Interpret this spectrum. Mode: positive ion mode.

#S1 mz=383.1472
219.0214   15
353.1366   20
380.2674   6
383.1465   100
Ion formula probably C20H24NaO6+. RT 3.3 min.

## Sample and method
Source: Rosmarinus officinalis
MS platform: Maxis II qTOF
Material: stem
Setting: plant zone 2
Method: Maxis II qTOF
Project: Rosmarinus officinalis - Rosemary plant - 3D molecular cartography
